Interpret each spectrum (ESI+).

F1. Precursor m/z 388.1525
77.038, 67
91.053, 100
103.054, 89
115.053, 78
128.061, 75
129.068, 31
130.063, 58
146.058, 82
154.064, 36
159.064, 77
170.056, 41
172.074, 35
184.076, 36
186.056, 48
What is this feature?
Formula candidates: C24H22NO4+, score 0.68. If C24H22NO4+: main product ions: 186.056 C11H8NO2+, 184.076 C12H10NO+, 172.074 C11H10NO+, 159.064 C7H11O4+, 154.064 C11H8N+, 146.058 C9H8NO+, 130.063 C9H8N+, 129.068 C10H9+, 115.053 C9H7+, 103.054 C8H7+, 91.053 C7H7+, 77.038 C6H5+. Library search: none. Retention time: 101 s.

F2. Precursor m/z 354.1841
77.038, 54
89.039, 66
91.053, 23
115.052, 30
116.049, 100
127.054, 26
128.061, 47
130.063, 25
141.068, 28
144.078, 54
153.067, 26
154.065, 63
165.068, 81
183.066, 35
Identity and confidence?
Small ions: 116.049 C8H6N+. Formula candidates: C17H28N3O3S+, score 0.10. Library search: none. Retention time: 156 s.

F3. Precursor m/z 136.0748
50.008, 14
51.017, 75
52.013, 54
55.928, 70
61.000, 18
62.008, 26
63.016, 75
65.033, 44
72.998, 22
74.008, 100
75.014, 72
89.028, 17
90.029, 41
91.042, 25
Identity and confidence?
Ion formula C8H10NO+; adduct and structure open. A better scan would help confirm this. Much of the strong signal is not assigned to this ion. Retention time: 97 s.

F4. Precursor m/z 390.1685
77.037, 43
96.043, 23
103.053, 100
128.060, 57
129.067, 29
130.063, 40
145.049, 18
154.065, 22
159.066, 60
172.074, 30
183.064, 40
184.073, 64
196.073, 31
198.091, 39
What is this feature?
No formula scored well. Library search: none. Retention time: 94 s.

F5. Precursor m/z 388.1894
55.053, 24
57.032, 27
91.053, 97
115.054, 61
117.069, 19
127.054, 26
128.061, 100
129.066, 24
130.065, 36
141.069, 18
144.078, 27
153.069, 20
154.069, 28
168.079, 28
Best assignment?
Small ions: 130.065 C9H8N+, 115.054 C9H7+, 57.032 C3H5O+, 55.053 C4H7+. Formula candidates: C17H30N3O5S+, score 0.10. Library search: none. Retention time: 139 s.

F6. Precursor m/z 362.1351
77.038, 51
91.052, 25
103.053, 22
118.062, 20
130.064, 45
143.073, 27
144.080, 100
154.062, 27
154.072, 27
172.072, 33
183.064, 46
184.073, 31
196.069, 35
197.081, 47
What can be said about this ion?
Formula candidates: C13H26NNaO7P+, score 0.10. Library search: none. Retention time: 93 s.

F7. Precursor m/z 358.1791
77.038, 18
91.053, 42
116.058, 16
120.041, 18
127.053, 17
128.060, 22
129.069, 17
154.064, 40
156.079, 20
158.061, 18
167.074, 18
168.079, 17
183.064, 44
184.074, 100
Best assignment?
No formula scored well. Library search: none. Retention time: 140 s.

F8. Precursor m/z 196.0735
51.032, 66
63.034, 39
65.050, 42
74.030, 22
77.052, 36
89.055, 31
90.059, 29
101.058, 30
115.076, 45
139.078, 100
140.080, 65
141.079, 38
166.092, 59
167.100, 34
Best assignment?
No formula scored well. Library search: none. Retention time: 103 s.

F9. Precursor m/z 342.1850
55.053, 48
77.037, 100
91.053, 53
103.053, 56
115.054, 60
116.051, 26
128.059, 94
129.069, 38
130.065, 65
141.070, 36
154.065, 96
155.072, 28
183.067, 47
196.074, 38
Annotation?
Small ions: 141.070 C11H9+, 130.065 C9H8N+, 55.053 C4H7+. No formula scored well. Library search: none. Retention time: 168 s.

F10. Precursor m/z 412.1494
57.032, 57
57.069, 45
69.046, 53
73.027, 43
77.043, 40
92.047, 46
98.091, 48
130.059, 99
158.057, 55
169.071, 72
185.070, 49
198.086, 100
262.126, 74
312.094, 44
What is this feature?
Small ions: 73.027 C3H5O2+, 69.046 C3H5N2+, 57.069 C4H9+, 57.032 C3H5O+. No formula scored well. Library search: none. Retention time: 94 s.

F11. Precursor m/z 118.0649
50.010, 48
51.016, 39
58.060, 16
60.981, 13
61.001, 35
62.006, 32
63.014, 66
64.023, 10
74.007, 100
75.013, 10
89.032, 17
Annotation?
Ion formula probably C8H8N+. Much of the strong signal is not assigned to this ion. Retention time: 96 s.

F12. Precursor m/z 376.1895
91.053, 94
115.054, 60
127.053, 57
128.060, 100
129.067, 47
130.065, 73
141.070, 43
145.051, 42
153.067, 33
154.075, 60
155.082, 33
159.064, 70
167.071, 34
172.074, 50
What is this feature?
Small ions: 141.070 C11H9+. No formula scored well. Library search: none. Retention time: 104 s.

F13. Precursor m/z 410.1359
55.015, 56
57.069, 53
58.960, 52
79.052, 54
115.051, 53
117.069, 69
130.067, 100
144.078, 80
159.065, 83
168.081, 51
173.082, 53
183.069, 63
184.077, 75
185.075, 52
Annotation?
Small ions: 57.069 C4H9+. Formula candidates: C18H24N3O6S+, score 0.18. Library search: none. Retention time: 113 s.

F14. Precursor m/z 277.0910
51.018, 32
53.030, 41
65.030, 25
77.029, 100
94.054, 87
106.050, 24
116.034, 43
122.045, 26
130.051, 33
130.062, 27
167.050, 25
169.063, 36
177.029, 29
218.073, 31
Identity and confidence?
No formula scored well. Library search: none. Retention time: 86 s.

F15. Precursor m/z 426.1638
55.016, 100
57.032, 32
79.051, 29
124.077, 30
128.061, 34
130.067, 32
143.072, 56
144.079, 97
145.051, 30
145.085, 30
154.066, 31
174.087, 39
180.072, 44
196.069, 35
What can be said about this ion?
Small ions: 124.077 C7H10NO+, 57.032 C3H5O+. No formula scored well. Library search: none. Retention time: 98 s.

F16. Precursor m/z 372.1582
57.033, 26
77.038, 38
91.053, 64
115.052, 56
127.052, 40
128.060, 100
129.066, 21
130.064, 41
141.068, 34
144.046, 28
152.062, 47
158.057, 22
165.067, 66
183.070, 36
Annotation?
Small ions: 57.033 C3H5O+. No formula scored well. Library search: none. Retention time: 107 s.

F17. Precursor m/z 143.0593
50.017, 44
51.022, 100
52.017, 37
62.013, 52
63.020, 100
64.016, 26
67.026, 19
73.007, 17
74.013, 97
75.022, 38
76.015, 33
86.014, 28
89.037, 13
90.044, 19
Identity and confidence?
Ion formula C9H7N2+; adduct and structure open. This ion alone may not settle the call. Confidence 0.92. Retention time: 51 s.
Peak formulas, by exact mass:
- m/z 51.022 C4H3+ (C5H4N2 lost)
- m/z 52.017 C3H2N+ (C6H5N lost)
- m/z 64.016 C4H2N+ (C5H5N lost)
- m/z 89.037 C7H5+ (C2H2N2 lost)

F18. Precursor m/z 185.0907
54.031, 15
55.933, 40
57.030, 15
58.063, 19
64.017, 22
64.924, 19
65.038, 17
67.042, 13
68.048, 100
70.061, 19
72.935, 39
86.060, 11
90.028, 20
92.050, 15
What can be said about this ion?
C8H13N2O3+; most likely C8H12N2O3 as [M+H]+. No structure assigned. A better scan would help confirm this. Confidence 0.80. Retention time: 31 s.
Peak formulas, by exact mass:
- m/z 58.063 C3H8N+
- m/z 64.017 C4H2N+
- m/z 65.038 C5H5+
- m/z 68.048 C4H6N+
- m/z 86.060 C4H8NO+ (C4H5NO2 lost)
- m/z 92.050 C6H6N+ (C2H7NO3 lost)

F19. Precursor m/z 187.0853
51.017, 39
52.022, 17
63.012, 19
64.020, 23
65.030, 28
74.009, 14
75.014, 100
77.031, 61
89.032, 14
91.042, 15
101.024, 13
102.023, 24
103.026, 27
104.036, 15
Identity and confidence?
Ion formula probably C11H11N2O+. This ion alone may not settle the call. Much of the strong signal is not assigned to this ion. Retention time: 96 s.

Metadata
Sample origin: Antarctic bacteria
Mass spectrometer: Agilent QTOF
Preparation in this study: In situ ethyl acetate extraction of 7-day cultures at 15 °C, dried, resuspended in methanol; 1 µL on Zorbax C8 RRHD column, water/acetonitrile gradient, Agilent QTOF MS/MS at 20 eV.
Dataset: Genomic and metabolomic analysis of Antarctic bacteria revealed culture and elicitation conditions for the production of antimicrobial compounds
